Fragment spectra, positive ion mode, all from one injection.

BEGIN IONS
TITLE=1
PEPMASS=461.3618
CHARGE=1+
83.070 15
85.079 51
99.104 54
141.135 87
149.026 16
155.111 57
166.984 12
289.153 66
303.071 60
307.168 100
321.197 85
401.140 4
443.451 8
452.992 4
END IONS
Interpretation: The ion is C29H49O4+. This scan alone may not settle the call. Some main peaks are unassigned, so the spectrum may be mixed. Eluted at 938 s.

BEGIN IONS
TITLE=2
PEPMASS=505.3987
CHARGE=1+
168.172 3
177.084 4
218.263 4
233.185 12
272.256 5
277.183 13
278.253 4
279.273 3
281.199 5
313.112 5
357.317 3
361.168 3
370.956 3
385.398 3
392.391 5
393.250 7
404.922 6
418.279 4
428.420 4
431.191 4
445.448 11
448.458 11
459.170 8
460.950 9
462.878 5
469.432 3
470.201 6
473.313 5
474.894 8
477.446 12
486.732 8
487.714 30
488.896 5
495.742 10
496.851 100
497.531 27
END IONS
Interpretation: Reads as siloxane background ion. This scan alone may not settle the call. Eluted at 945 s.

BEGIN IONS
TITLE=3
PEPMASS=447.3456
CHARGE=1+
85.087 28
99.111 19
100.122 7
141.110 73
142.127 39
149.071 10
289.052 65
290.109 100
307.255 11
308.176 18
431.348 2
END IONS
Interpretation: Best ion formula, uncertain: C28H47O4+. This scan alone may not settle the call. Some main peaks are unassigned, so the spectrum may be mixed. Eluted at 952 s.

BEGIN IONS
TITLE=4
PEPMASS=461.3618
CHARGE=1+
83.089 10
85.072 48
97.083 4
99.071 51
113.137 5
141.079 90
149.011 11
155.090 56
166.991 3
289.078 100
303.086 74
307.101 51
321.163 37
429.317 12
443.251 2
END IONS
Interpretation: The ion is C29H49O4+. This scan alone may not settle the call. Some main peaks are unassigned, so the spectrum may be mixed. Eluted at 963 s.

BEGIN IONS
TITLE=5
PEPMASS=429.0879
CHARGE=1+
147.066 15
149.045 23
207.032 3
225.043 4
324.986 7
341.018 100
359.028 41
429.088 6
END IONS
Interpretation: Reads as siloxane background ion. Eluted at 972 s.

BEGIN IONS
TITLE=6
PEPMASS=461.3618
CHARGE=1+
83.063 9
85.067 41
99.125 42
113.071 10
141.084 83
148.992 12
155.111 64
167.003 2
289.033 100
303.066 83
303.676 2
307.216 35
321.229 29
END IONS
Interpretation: The ion is C29H49O4+. This scan alone may not settle the call. Some main peaks are unassigned, so the spectrum may be mixed. Eluted at 983 s.

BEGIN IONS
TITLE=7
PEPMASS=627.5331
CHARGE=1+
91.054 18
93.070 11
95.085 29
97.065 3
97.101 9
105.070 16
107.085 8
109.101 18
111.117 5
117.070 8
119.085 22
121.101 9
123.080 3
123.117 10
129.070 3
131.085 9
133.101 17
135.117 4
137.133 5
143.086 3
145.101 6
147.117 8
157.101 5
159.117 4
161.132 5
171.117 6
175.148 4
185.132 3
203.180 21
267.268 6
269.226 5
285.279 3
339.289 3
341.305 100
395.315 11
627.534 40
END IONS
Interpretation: Best ion formula, uncertain: C41H71O4+. Eluted at 1005 s.
Peak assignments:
- 91.054 C7H7+
- 93.070 C7H9+
- 95.085 C7H11+
- 97.101 C7H13+
- 105.070 C8H9+
- 107.085 C8H11+
- 109.101 C8H13+
- 111.117 C8H15+
- 117.070 C9H9+
- 119.085 C9H11+
- 121.101 C9H13+
- 123.117 C9H15+
- 131.085 C10H11+
- 133.101 C10H13+
- 135.117 C10H15+
- 137.133 C10H17+
- 145.101 C11H13+
- 147.117 C11H15+
- 157.101 C12H13+
- 161.132 C12H17+
- 171.117 C13H15+
- 175.148 C13H19+
- 203.180 C15H23+
- 267.268 C18H35O+
- 269.226 C20H29+
- 341.305 C21H41O3+
- 395.315 C24H43O4+
- 627.534 C41H71O4+ (precursor)

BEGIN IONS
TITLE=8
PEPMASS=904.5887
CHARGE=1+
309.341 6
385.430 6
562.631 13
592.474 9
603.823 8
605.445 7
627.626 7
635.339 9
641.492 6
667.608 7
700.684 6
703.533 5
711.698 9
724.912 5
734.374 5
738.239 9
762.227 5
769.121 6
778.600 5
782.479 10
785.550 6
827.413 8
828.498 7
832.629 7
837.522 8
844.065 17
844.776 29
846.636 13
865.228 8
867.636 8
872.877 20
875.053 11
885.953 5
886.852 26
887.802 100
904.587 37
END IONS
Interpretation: Best ion formula, uncertain: C47H87NO13P+. Some main peaks are unassigned, so the spectrum may be mixed. Eluted at 1011 s.

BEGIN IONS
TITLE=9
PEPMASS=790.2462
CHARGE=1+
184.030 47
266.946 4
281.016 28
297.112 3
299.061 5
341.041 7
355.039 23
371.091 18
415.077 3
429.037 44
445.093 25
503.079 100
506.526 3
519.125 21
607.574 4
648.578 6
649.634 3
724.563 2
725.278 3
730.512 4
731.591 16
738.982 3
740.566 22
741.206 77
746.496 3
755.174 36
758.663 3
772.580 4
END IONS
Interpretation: Reads as siloxane background ion. This scan alone may not settle the call. Eluted at 1021 s.

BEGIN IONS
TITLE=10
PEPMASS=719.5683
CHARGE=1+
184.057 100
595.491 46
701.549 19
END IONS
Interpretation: Tentative formulas, best first: C39H80N2O7P+ (81% of fragment height). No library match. Eluted at 1041 s.

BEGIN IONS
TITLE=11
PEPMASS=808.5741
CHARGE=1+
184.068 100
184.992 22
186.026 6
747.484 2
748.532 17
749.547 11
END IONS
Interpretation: Best ion formula, uncertain: C46H81NO8P+. The selected precursor is its M+2 isotope peak. Eluted at 1044 s.

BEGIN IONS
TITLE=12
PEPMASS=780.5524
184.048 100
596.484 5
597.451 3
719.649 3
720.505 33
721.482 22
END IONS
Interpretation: Best ion formula, uncertain: C44H79NO8P+. Some main peaks are unassigned, so the spectrum may be mixed. Eluted at 1048 s.

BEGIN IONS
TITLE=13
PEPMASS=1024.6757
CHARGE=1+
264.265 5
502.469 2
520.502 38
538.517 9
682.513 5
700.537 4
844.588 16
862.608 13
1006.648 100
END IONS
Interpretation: The ion is C52H98NO18+. Eluted at 1053 s.

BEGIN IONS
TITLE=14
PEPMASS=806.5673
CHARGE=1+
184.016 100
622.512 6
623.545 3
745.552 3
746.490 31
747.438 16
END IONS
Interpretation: Ion C46H81NO8P+, likely [M+H]+ of C46H80NO8P; structure open. This scan alone may not settle the call. Eluted at 1055 s.
Peak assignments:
- 184.016 C7H7NO3P+
- 746.490 C43H71O8P+•

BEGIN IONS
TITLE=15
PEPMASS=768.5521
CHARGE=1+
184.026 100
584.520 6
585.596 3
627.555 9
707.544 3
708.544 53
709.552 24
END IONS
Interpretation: Best ion formula, uncertain: C43H79NO8P+. This scan alone may not settle the call. Some main peaks are unassigned, so the spectrum may be mixed. Eluted at 1056 s.

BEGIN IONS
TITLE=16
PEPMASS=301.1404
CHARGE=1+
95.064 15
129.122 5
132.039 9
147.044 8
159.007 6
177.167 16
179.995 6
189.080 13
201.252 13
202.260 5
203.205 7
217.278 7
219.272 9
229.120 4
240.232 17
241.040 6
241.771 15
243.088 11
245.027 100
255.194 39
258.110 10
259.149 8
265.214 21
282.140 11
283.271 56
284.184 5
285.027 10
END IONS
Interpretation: Best ion formula, uncertain: C16H22NaO4+. This scan alone may not settle the call. Eluted at 1069 s.

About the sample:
Organism: Homo sapiens
Study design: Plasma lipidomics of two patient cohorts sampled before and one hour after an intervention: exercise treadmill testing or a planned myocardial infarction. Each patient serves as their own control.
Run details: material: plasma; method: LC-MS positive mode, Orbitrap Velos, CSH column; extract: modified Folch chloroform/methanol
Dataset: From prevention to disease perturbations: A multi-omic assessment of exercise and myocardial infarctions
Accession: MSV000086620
